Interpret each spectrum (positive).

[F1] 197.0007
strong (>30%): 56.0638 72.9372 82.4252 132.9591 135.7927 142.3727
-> Likely inorganic or metal-containing ion. This scan alone may not settle the call. Retention time: 24.8 min. CE 53.

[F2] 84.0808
strong (>30%): 56.0499 [C3H6N+ loss of C2H4] 84.0809 [C5H10N+ precursor]
medium (5-30%): 55.9014
-> C5H10N+; most likely C5H9N as [M+H]+. No structure assigned. This scan alone may not settle the call. The spectrum may be mixed. Retention time: 24.9 min. CE 53.
Ranked candidates for C5H9N [M+H]+: Pentanenitrile, CCCCC#N: 0.13; not listed: 0.87

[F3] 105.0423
strong (>30%): 64.0160 [C2H3NNa+ loss of C2H3N]
medium (5-30%): 54.0133 59.0688 73.0380
-> Best ion formula, uncertain: C4H6N2Na+. Retention time: 25.0 min. CE 53.

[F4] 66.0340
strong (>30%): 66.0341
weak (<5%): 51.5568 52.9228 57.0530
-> Best ion formula, uncertain: C4H4N+. This ion alone may not settle the call. Retention time: 25.1 min. CE 53.

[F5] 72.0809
strong (>30%): 72.0809 [C4H10N+ precursor]
medium (5-30%): 56.0498 [C3H6N+ loss of CH4] 57.0577 70.0652
weak (<5%): 55.0546 [C4H7+ loss of NH3] 56.7374
-> Ion formula C4H10N+; adduct and structure open. Retention time: 25.1 min. CE 53.

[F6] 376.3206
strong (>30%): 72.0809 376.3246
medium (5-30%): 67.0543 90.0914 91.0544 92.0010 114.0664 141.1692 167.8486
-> Low-mass fragments fit 114.0664 C4H8N3O+, 91.0544 C7H7+, 90.0914 C4H12NO+, 72.0809 C4H10N+, 67.0543 C5H7+. Often a marker: 91.0544 (benzyl or tropylium); isomers are possible. Retention time: 25.1 min. CE 53.

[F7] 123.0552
strong (>30%): 80.0495 [C5H6N+ loss of HNCO] 123.0554 [C6H7N2O+ precursor]
medium (5-30%): 78.0336 [C5H4N+ loss of CH3NO] 92.0007 92.0060 96.0445 [C5H6NO+ loss of HCN] 96.0745
-> [M+H]+ of C6H6N2O; a weak lead is Nicotinamide, NC(=O)c1cccnc1 or something close to it. Class: Pyridines and derivatives. Retention time: 24.8 min. CE 53.
Ranked candidates for C6H6N2O [M+H]+: Nicotinamide, NC(=O)c1cccnc1: 0.43; not listed: 0.57

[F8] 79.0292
strong (>30%): 52.0186 [C3H2N+ loss of HCN]
medium (5-30%): 62.7404 66.4975 79.0294 [C4H3N2+ precursor]
-> C4H3N2+; most likely C4H2N2 as [M+H]+. No structure assigned. This scan alone may not settle the call. Retention time: 25.0 min. CE 53.

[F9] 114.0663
strong (>30%): 114.0664 [C4H8N3O+ precursor]
medium (5-30%): 86.0714 [C3H8N3+ loss of CO]
weak (<5%): 72.0445 [C3H6NO+ loss of CH2N2] 104.0819
-> Likely Creatinine, CN1CC(=O)NC1=N (C4H7N3O, [M+H]+). Retention time: 25.1 min. CE 53.
Ranked candidates: Creatinine, CN1CC(=O)NC1=N as [M+H]+: 0.71; Creatine, CN(CC(=O)O)C(=N)N as [M+H-H2O]+: 0.05; not listed: 0.24

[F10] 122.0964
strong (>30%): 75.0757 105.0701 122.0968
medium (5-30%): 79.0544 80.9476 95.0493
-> Ion formula C8H12N+; adduct and structure open. The spectrum may be mixed. Retention time: 25.1 min. CE 53.

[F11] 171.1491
strong (>30%): 72.0446 [C3H6NO+ loss of C6H13N] 84.0446 [C4H6NO+ loss of C5H13N] 89.0711 [C3H9N2O+ loss of C6H10] 130.1590 171.1495 [C9H19N2O+ precursor]
medium (5-30%): 55.0547 [C4H7+] 84.0808 [C5H10N+ loss of C4H9NO] 88.0393 130.0501 130.0869
-> [M+H]+ of C9H18N2O; best candidate, uncertain: 3-Cyclohexyl-1,1-dimethylurea, CN(C)C(=O)NC1CCCCC1. Retention time: 24.9 min. CE 53.
Ranked candidates for C9H18N2O [M+H]+: 3-Cyclohexyl-1,1-dimethylurea, CN(C)C(=O)NC1CCCCC1: 0.61; N,N,4,4,6-pentamethyl-5,6-dihydro-1,3-oxazin-2-amine, CC1CC(C)(C)N=C(N(C)C)O1: 0.10; not listed: 0.29

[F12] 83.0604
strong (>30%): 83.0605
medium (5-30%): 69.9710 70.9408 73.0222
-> Best ion formula, uncertain: C4H7N2+. May be an in-source fragment. Retention time: 25.0 min. CE 53.

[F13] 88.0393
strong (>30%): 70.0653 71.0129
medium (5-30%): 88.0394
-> Ion formula C3H6NO2+; adduct and structure open. The spectrum may be mixed. Retention time: 25.0 min. CE 53.

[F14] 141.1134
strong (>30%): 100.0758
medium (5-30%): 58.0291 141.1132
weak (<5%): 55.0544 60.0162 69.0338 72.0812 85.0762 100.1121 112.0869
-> Ion formula C6H13N4+; adduct and structure open. Retention time: 25.1 min. CE 53.

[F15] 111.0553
strong (>30%): 82.0527 83.0603 [C4H7N2+ loss of CO] 111.0554 [C5H7N2O+ precursor]
medium (5-30%): 56.0499 [C3H6N+ loss of C2HNO] 71.9193 81.0444 [C4H5N2+ loss of CH2O] 93.0449 [C5H5N2+ loss of H2O] 103.8711
-> Likely Imidazole-4-acetaldehyde, O=CCc1c[nH]cn1 (C5H6N2O, [M+H]+). Class: Azoles. Retention time: 25.0 min. CE 53.
Ranked candidates for C5H6N2O [M+H]+: Imidazole-4-acetaldehyde, O=CCc1c[nH]cn1: 0.80; not listed: 0.20

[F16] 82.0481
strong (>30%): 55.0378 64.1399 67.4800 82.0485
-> Ion formula C4H5N2+; adduct and structure open. What was isolated is the M+1 isotope of that ion. Retention time: 25.1 min. CE 53.

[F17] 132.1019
strong (>30%): 86.0965 [C5H12N+ loss of CH2O2]
medium (5-30%): 69.0701 [C5H9+ loss of CH5NO2] 86.0602 [C4H8NO+ loss of C2H6O] 132.1021 [C6H14NO2+ precursor]
weak (<5%): 58.0654 [C3H8N+ loss of C3H6O2] 68.0498 72.0807 [C4H10N+ loss of C2H4O2] 84.0767 114.0911
-> [M+H]+ of C6H13NO2; a weak lead is Isoleucine, CCC(C)C(N)C(=O)O or something close to it. Class: Carboxylic acids and derivatives. Retention time: 25.1 min. CE 53.
Ranked candidates for C6H13NO2 [M+H]+: Isoleucine, CCC(C)C(N)C(=O)O: 0.34; Leucine, CC(C)CC(N)C(=O)O: 0.09; Norleucine, CCCCC(N)C(=O)O: 0.03; not listed: 0.54

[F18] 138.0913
strong (>30%): 97.0398 103.0545 [C8H7+ loss of H2O + NH3] 121.0650 [C8H9O+ loss of NH3] 138.0918 [C8H12NO+ precursor]
medium (5-30%): 95.0496 [C6H7O+ loss of C2H5N] 96.0448 [C5H6NO+ loss of C3H6]
-> C8H12NO+; most likely C8H11NO as [M+H]+. No structure assigned. Retention time: 25.2 min. CE 53.
Ranked candidates for C8H11NO [M+H]+: Tyramine, NCCc1ccc(O)cc1: 0.28; m-Tyramine, NCCc1cccc(O)c1: 0.04; not listed: 0.68

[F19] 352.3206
strong (>30%): 72.0809 [C4H10N+] 352.3215 [C22H42NO2+ precursor]
medium (5-30%): 55.0547 [C4H7+] 67.0544 [C5H7+] 69.0702 [C5H9+] 70.0655 [C4H8N+] 81.0702 [C6H9+] 90.0917 [C4H12NO+] 95.0859 [C7H11+]
weak (<5%): 92.0027
-> [M+H]+ of C22H41NO2; a weak lead is 2-(dimethylamino)ethyl (9Z,12Z)-octadeca-9,12-dienoate, CCCCCC=CCC=CCCCCCCCC(=O)OCCN(C)C or something close to it. Retention time: 24.8 min. CE 53.
Ranked candidates for C22H41NO2 [M+H]+: 2-(dimethylamino)ethyl (9Z,12Z)-octadeca-9,12-dienoate, CCCCCC=CCC=CCCCCCCCC(=O)OCCN(C)C: 0.55; N-(1-hydroxybutan-2-yl)octadeca-9,12-dienamide, CCCCCC=CCC=CCCCCCCCC(=O)NC(CC)CO: 0.05; not listed: 0.40

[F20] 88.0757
strong (>30%): 70.0653 [C4H8N+ loss of H2O] 88.0758 [C4H10NO+ precursor]
medium (5-30%): 71.0130
weak (<5%): 54.9583
-> C4H10NO+; most likely C4H9NO as [M+H]+. No structure assigned. Retention time: 25.0 min. CE 53.
Ranked candidates for C4H9NO [M+H]+: 2-(1-Aziridinyl)ethanol, OCCN1CC1: 0.26; 1-aminocyclobutan-1-ol, NC1(O)CCC1: 0.05; 1-(methylamino)prop-2-en-1-ol, C=CC(O)NC: 0.03; not listed: 0.66

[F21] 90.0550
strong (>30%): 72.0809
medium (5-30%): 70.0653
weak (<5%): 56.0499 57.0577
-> Ion formula C3H8NO2+; adduct and structure open. Some main peaks are unassigned, so the spectrum may be mixed. The spectrum may be mixed. Retention time: 25.1 min. CE 53.

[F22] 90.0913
strong (>30%): 72.0809 [C4H10N+ loss of H2O] 90.0915 [C4H12NO+ precursor]
medium (5-30%): 70.0653
weak (<5%): 56.0499 57.0577
-> Likely Dimethylethanolamine, CN(C)CCO (C4H11NO, [M+H]+). Class: Organonitrogen compounds. Retention time: 24.8 min. CE 53.
Ranked candidates for C4H11NO [M+H]+: Dimethylethanolamine, CN(C)CCO: 0.77; not listed: 0.23

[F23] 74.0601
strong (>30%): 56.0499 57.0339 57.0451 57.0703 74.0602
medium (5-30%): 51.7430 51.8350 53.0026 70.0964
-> Ion formula C3H8NO+; adduct and structure open. This scan alone may not settle the call. The spectrum may be mixed. Retention time: 24.8 min. CE 53.

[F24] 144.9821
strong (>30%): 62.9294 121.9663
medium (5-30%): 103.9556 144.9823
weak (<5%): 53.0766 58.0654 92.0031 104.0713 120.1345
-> Likely inorganic or metal-containing ion. Retention time: 25.0 min. CE 53.

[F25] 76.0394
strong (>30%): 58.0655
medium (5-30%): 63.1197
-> Ion formula C2H6NO2+; adduct and structure open. This scan alone may not settle the call. Some main peaks are unassigned, so the spectrum may be mixed. Retention time: 24.9 min. CE 53.

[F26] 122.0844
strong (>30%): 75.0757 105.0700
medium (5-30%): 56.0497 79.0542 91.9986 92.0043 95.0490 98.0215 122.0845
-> Low-mass fragments fit 79.0542 C6H7+, 56.0497 C3H6N+. The spectrum may be mixed. Retention time: 24.9 min. CE 53.

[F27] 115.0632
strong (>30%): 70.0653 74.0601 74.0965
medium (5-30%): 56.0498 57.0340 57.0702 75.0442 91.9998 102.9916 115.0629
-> Low-mass fragments fit 75.0442 C3H7O2+, 74.0601 C3H8NO+, 70.0653 C4H8N+, 57.0702 C4H9+, 57.0340 C3H5O+, 56.0498 C3H6N+. Often a marker: 70.0653 (proline immonium); isomers are possible. The spectrum may be mixed. Retention time: 25.2 min. CE 53.

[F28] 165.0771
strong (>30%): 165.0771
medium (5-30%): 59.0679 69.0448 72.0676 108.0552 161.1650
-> C7H9N4O+; most likely C7H8N4O as [M+H]+. No structure assigned. Retention time: 25.2 min. CE 53.

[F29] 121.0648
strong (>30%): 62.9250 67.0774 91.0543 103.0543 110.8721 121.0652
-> Ion formula C8H9O+; adduct and structure open. Retention time: 24.8 min. CE 53.

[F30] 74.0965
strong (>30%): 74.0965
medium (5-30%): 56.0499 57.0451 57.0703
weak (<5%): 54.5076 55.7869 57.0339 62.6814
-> Ion formula C4H12N+; adduct and structure open. Retention time: 25.1 min. CE 53.

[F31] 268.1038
strong (>30%): 136.0620 [C5H6N5+ protonated adenine]
medium (5-30%): 119.0356 [C5H3N4+] 137.0458 [C5H5N4O+] 268.1043 [C10H14N5O4+ precursor]
weak (<5%): 92.0246 94.0400 [C4H4N3+] 109.0507
-> Likely Adenosine, Nc1ncnc2c1ncn2C1OC(CO)C(O)C1O (C10H13N5O4, [M+H]+). Class: Purine nucleosides. Retention time: 25.1 min. CE 53.
Ranked candidates for C10H13N5O4 [M+H]+: Adenosine, Nc1ncnc2c1ncn2C1OC(CO)C(O)C1O: 0.84; not listed: 0.16

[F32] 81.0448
strong (>30%): 53.9979 54.0342 [C3H4N+ loss of HCN] 81.0448 [C4H5N2+ precursor]
weak (<5%): 64.8424
-> C4H5N2+; most likely C4H4N2 as [M+H]+. No structure assigned. Retention time: 25.3 min. CE 53.
Ranked candidates for C4H4N2 [M+H]+: Pyrimidine, c1cncnc1: 0.29; Pyridazine, c1ccnnc1: 0.07; Pyrazine, c1cnccn1: 0.07; not listed: 0.57

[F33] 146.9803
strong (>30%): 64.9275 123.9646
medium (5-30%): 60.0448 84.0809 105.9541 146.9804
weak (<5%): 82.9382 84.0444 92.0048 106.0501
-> Likely inorganic or metal-containing ion. Retention time: 25.0 min. CE 53.

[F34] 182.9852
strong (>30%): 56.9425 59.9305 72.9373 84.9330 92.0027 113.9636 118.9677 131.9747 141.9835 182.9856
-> Likely inorganic or metal-containing ion. Retention time: 25.0 min. CE 53.

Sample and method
Species: Mus musculus
Mass spectrometer: Thermo Q Exactive Orbitrap
Treatment: intracerebroventricular leptin
Dose: 3 µg per mouse
Time: 4 h after injection
Material: duodenum intestinal content
Sample: treatment group: Leptin; sample source: Intestinal content
Title: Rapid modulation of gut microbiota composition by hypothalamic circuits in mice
